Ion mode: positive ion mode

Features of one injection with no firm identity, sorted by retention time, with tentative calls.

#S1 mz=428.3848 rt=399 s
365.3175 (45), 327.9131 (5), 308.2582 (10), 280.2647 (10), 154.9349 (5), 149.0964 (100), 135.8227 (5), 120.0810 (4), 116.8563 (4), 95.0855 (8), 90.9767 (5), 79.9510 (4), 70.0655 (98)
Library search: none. Tentative formulas, best first: C24H50N3O3+ (68% of fragment height). If right, neutral C24H49N3O3, [M+H]+. Assuming C24H50N3O3+: fragments: 365.3175 C22H41N2O2+, 280.2647 C18H34NO+, 149.0964 C10H13O+, 120.0810 C8H10N+, 95.0855 C7H11+, 70.0655 C4H8N+.

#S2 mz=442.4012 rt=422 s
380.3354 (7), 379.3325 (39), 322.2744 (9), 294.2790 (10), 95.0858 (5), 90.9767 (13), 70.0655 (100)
Probably FA 20:1 amide of ornithine, C25H48N2O3, as [M+NH4]+. (p = 0.71).
Fragment ions: 70.0655 C4H8N+ | 95.0858 C7H11+ | 294.2790 C19H36NO+ (loss of C6H16N2O2) | 379.3325 C23H43N2O2+ (loss of C2H9NO)

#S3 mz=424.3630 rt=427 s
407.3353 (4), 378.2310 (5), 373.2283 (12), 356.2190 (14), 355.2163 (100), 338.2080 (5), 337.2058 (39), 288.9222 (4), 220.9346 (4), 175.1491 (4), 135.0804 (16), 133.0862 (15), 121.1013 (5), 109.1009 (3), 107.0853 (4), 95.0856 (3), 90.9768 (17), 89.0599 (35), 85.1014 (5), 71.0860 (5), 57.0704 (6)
Best ion formula, uncertain: C22H50NO6+. Much of the strong signal is not assigned to this ion.
